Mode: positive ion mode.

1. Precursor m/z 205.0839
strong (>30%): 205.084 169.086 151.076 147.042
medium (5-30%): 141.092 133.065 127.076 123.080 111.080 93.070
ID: Ion formula probably C10H14NaO3+. Estimated probability 0.65. Elutes at 1.2 min.
Ranked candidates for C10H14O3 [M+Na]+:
- 2,2,6-trimethyl-7,7a-dihydro-3aH-1,3-benzodioxol-4-one, CC1=CC(=O)C2OC(C)(C)OC2C1, p=5%
- 2,2-dimethyl-4,4a,8,8a-tetrahydro-1,3-benzodioxin-5-one, CC1(C)OCC2C(=O)C=CCC2O1, p=4%
- 2,2,3a-trimethyl-4,7a-dihydro-1,3-benzodioxol-5-one, CC1(C)OC2C=CC(=O)CC2(C)O1, p=3%
- other, p=88%
Peak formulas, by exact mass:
- 93.070 = C7H9+
- 111.080 = C7H11O+ loss of C3H3NaO2
- 127.076 = C7H11O2+ loss of C3H3NaO
- 133.065 = C9H9O+ loss of CH5NaO2
- 141.092 = C8H13O2+ loss of C2HNaO
- 147.042 = C7H8NaO2+ loss of C3H6O
- 151.076 = C9H11O2+ loss of CH3NaO
- 169.086 = C9H13O3+ loss of CHNa
- 205.084 = precursor

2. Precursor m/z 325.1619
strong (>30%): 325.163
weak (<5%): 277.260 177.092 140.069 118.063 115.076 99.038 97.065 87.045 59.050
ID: Ion formula C15H26NaO6+; adduct and structure open. This scan alone may not settle the call. Elutes at 1.1 min.

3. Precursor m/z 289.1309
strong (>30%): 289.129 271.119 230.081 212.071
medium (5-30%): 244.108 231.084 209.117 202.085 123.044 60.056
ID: Ion formula probably C14H17N4O3+. This scan alone may not settle the call. Estimated probability 0.66. Elutes at 0.9 min.
Peak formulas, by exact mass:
- 123.044 = C7H7O2+
- 212.071 = C13H10NO2+ loss of CH7N3O
- 230.081 = C13H12NO3+ loss of CH5N3
- 244.108 = C13H14N3O2+ loss of CH3NO
- 271.119 = C14H15N4O2+ loss of H2O
- 289.129 = precursor

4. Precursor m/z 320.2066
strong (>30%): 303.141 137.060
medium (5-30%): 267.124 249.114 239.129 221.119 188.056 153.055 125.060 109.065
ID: Ion formula probably C15H30NO6+. This ion alone may not settle the call. Much of the strong signal is not assigned to this ion. Elutes at 1.2 min.

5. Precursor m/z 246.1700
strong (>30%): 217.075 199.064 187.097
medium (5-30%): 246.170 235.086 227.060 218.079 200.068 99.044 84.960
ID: C12H24NO4+; most likely C12H24NO4 as [M]+. No structure assigned. Much of the strong signal is not assigned to this ion. Elutes at 0.9 min.

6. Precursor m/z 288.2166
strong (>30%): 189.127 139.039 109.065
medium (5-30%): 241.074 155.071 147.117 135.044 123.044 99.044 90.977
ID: Ion formula probably C15H30NO4+. Estimated probability 0.72. Elutes at 1.1 min.
Peak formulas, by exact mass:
- 99.044 = C5H7O2+
- 109.065 = C7H9O+
- 123.044 = C7H7O2+
- 135.044 = C8H7O2+
- 139.039 = C7H7O3+
- 147.117 = C11H15+
- 155.071 = C8H11O3+
- 189.127 = C13H17O+ loss of C2H13NO3

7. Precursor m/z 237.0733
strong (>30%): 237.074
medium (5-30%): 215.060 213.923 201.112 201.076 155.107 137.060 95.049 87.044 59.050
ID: C10H14NaO5+; most likely C10H14O5 as [M+Na]+. No structure assigned. This scan alone may not settle the call. Estimated probability 0.74. Elutes at 1.1 min.
Peak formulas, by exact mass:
- 59.050 = C3H7O+
- 87.044 = C4H7O2+
- 95.049 = C6H7O+
- 137.060 = C8H9O2+
- 201.076 = C9H13O5+ loss of CHNa
- 237.074 = precursor

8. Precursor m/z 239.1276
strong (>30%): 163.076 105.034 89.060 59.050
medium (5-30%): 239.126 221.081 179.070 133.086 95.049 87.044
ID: C13H19O4+; most likely C13H18O4 as [M+H]+. No structure assigned. Estimated probability 0.89. Elutes at 1.1 min.
Ranked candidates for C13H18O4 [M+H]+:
- 2-[2-(2-methoxyethoxy)ethoxy]-1-phenylethanone, COCCOCCOCC(=O)c1ccccc1, p=14%
- 1-(2-hydroxypropoxy)propan-2-yl benzoate, CC(O)COCC(C)OC(=O)c1ccccc1, p=9%
- other, p=77%
Peak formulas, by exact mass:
- 59.050 = C3H7O+
- 87.044 = C4H7O2+
- 89.060 = C4H9O2+
- 95.049 = C6H7O+
- 105.034 = C7H5O+
- 133.086 = C6H13O3+
- 163.076 = C10H11O2+ loss of C3H8O2
- 179.070 = C10H11O3+ loss of C3H8O
- 239.126 = precursor

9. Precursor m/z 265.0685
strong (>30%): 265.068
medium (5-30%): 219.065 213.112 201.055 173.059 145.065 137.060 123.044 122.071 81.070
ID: C11H14NaO6+; most likely C11H14O6 as [M+Na]+. No structure assigned. This scan alone may not settle the call. Estimated probability 0.73. Elutes at 1.1 min.
Peak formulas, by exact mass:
- 81.070 = C6H9+
- 123.044 = C7H7O2+
- 137.060 = C8H9O2+
- 145.065 = C10H9O+
- 173.059 = C11H9O2+ loss of H5NaO4
- 265.068 = precursor

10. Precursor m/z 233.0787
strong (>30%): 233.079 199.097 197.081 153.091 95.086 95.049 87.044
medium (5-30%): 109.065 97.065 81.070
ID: Ion formula probably C11H14NaO4+. This scan alone may not settle the call. Estimated probability 0.87. Elutes at 1.0 min.
Peak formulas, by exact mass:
- 81.070 = C6H9+
- 87.044 = C4H7O2+
- 95.049 = C6H7O+
- 95.086 = C7H11+
- 97.065 = C6H9O+
- 109.065 = C7H9O+
- 153.091 = C9H13O2+ loss of C2HNaO2
- 197.081 = C10H13O4+ loss of CHNa
- 233.079 = precursor

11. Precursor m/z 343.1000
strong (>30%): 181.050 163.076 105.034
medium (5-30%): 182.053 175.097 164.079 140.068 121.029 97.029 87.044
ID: Tentatively COc1cc(C(=O)OCC2OC(O)C(O)C(O)C2O)cc(OC)c1O or a related isomer (C15H20O10, [M+H-H2O]+). Estimated probability 0.52. Elutes at 1.2 min.
Ranked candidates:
- COc1cc(C(=O)OCC2OC(O)C(O)C(O)C2O)cc(OC)c1O as [M+H-H2O]+, p=52%
- Benzoic acid + 1O, 2MeO, O-Hex, COc1cc(C(=O)OC2OC(CO)C(O)C(O)C2O)cc(OC)c1O as [M+H-H2O]+, p=9%
- COc1cc2cc(OC)c1OC1OC(COC2=O)C(O)C(O)C1O as [M+H]+, p=3%
- other, p=36%
Peak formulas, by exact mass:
- 87.044 = C4H7O2+
- 97.029 = C5H5O2+
- 105.034 = C7H5O+
- 121.029 = C7H5O2+
- 163.076 = C10H11O2+
- 175.097 = C8H15O4+
- 181.050 = C9H9O4+

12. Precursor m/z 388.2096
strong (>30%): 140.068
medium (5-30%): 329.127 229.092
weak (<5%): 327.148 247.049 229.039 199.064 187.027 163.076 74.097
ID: Ion formula probably C22H30NO5+. This scan alone may not settle the call. Much of the strong signal is not assigned to this ion. Elutes at 0.9 min.

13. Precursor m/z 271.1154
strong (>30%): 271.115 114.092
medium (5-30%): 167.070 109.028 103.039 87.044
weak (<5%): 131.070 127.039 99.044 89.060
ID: Ion formula probably C11H20NaO6+. This scan alone may not settle the call. Much of the strong signal is not assigned to this ion. Elutes at 1.1 min.

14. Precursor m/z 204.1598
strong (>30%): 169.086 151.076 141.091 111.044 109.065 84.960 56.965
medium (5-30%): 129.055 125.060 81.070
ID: C10H22NO3+; most likely C10H18O3 as [M+NH4]+. No structure assigned. Much of the strong signal is not assigned to this ion. Elutes at 1.0 min.

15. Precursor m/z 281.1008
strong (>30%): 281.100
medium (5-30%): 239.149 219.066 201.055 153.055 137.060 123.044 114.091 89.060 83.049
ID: Ion formula probably C10H13N6O4+. This scan alone may not settle the call. Estimated probability 0.74. Elutes at 1.0 min.
Peak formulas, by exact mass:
- 83.049 = C5H7O+
- 89.060 = C4H9O2+
- 281.100 = precursor

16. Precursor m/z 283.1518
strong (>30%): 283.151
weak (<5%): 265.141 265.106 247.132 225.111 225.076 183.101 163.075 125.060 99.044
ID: C13H24NaO5+; most likely C13H24O5 as [M+Na]+. No structure assigned. This scan alone may not settle the call. Estimated probability 0.82. Elutes at 1.2 min.
Peak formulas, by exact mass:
- 99.044 = C5H7O2+
- 125.060 = C7H9O2+
- 163.075 = C10H11O2+
- 265.141 = C13H22NaO4+ loss of H2O
- 283.151 = precursor

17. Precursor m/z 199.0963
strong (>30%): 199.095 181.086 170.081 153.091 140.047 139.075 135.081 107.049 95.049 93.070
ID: Precursor loses H2O to 181.086, CH2O2 to 153.091, C2H4O2 to 139.075, CH2O2 + H2O to 135.081. Low-mass fragments fit 93.070 C7H9+. No confident formula. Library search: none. Elutes at 1.0 min.

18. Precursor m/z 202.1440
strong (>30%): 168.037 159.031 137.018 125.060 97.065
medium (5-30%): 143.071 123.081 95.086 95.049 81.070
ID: C10H20NO3+; most likely C10H16O3 as [M+NH4]+. No structure assigned. Estimated probability 0.81. Elutes at 1.2 min.
Peak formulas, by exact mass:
- 81.070 = C6H9+
- 95.049 = C6H7O+
- 95.086 = C7H11+
- 97.065 = C6H9O+
- 125.060 = C7H9O2+ loss of C3H11NO
- 143.071 = C7H11O3+ loss of C3H9N

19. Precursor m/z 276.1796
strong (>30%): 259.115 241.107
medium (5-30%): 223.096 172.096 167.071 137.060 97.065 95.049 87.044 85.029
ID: Ion formula probably C13H26NO5+. This scan alone may not settle the call. Elutes at 1.1 min.

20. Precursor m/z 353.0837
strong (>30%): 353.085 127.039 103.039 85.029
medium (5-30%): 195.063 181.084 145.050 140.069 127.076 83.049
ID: Low-mass fragments fit 103.039 C4H7O3+, 85.029 C4H5O2+. Tentative formulas, best first: C14H18NaO9+ 0.23. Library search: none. Elutes at 1.1 min.

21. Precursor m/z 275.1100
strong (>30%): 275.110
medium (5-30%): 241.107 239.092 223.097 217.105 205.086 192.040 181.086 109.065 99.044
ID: Reads as calcium adduct ion (CaC10H23N2O2S+). Estimated probability 0.57. Elutes at 0.9 min.

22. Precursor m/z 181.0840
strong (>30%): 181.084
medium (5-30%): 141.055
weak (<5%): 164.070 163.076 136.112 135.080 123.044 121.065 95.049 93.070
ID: Ion formula probably C8H14NaO3+. Elutes at 1.0 min.

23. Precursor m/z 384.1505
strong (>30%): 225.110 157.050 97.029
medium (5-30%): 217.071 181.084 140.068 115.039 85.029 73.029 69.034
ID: C14H26NO11+; most likely C14H22O11 as [M+NH4]+. No structure assigned. Estimated probability 0.90. Elutes at 1.1 min.
Peak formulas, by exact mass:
- 69.034 = C4H5O+
- 73.029 = C3H5O2+
- 85.029 = C4H5O2+
- 97.029 = C5H5O2+
- 115.039 = C5H7O3+
- 157.050 = C7H9O4+
- 217.071 = C9H13O6+

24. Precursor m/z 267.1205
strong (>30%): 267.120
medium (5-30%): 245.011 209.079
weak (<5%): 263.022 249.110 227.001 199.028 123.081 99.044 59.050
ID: C12H20NaO5+; most likely C12H20O5 as [M+Na]+. No structure assigned. Elutes at 1.2 min.

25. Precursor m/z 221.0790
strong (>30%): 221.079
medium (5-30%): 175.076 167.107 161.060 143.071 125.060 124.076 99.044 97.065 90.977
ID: Ion formula probably C10H14NaO4+. Estimated probability 0.61. Elutes at 1.2 min.
Ranked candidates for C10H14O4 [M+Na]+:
- 3,4-diacetylhexane-2,5-dione, CC(=O)C(C(C)=O)C(C(C)=O)C(C)=O, p=10%
- other, p=90%
Peak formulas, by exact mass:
- 97.065 = C6H9O+
- 99.044 = C5H7O2+
- 125.060 = C7H9O2+ loss of C3H5NaO2
- 143.071 = C7H11O3+ loss of C3H3NaO
- 161.060 = C10H9O2+ loss of H5NaO2
- 221.079 = precursor

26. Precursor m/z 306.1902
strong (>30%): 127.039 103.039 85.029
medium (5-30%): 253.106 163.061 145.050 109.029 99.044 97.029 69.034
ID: C14H28NO6+; most likely C14H24O6 as [M+NH4]+. No structure assigned. Estimated probability 0.86. Elutes at 1.1 min.
Peak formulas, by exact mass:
- 69.034 = C4H5O+
- 85.029 = C4H5O2+
- 97.029 = C5H5O2+
- 99.044 = C5H7O2+
- 103.039 = C4H7O3+
- 109.029 = C6H5O2+
- 127.039 = C6H7O3+
- 145.050 = C6H9O4+
- 163.061 = C6H11O5+

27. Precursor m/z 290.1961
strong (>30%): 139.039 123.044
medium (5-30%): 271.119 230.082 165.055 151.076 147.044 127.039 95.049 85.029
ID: C14H28NO5+; most likely C14H24O5 as [M+NH4]+. No structure assigned. This scan alone may not settle the call. Estimated probability 0.87. Elutes at 1.0 min.
Peak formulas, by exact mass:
- 85.029 = C4H5O2+
- 95.049 = C6H7O+
- 123.044 = C7H7O2+
- 127.039 = C6H7O3+
- 139.039 = C7H7O3+
- 147.044 = C9H7O2+
- 151.076 = C9H11O2+

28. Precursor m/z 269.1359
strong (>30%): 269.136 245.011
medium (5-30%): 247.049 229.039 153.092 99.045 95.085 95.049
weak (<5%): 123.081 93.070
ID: Low-mass fragments fit 99.045 C5H7O2+, 95.085 C7H11+, 93.070 C7H9+. No confident formula. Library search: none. Elutes at 1.1 min.

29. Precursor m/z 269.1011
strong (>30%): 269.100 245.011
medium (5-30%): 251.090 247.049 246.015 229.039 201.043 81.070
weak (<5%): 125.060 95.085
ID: Ion formula probably C11H18NaO6+. This scan alone may not settle the call. Elutes at 1.2 min.

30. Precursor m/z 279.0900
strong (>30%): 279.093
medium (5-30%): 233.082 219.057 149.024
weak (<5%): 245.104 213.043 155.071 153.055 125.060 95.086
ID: Precursor loses H2S to 245.104. Low-mass fragments fit 155.071 C8H11O3+, 125.060 C7H9O2+, 95.086 C7H11+. No confident formula. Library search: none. Elutes at 1.0 min.

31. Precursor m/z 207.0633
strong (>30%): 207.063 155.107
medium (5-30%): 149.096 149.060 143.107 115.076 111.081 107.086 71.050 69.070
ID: Ion formula probably C9H12NaO4+. Elutes at 1.0 min.

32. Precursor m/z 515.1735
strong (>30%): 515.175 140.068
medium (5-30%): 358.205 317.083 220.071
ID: Ion formula probably C21H32NaO13+. This scan alone may not settle the call. Elutes at 1.2 min.

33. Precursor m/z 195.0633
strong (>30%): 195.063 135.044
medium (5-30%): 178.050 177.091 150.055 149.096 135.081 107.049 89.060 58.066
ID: Ion formula probably C8H12NaO4+. This scan alone may not settle the call. Estimated probability 0.77. Elutes at 1.1 min.
Peak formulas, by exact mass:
- 89.060 = C4H9O2+
- 107.049 = C7H7O+ loss of CH5NaO3
- 135.044 = C8H7O2+ loss of H5NaO2
- 195.063 = precursor

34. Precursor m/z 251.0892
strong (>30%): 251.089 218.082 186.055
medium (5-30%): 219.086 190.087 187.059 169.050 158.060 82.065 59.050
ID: Ion formula probably C11H16NaO5+. This scan alone may not settle the call. Much of the strong signal is not assigned to this ion. Elutes at 1.0 min.

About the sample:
Source: Homo sapiens
Instrument: Q Exactive
This injection: method: C18 reverse phase, positive ESI, Q Exactive; time: day 3; material: arm skin swab; extract: ethanol-water (9:1)
MassIVE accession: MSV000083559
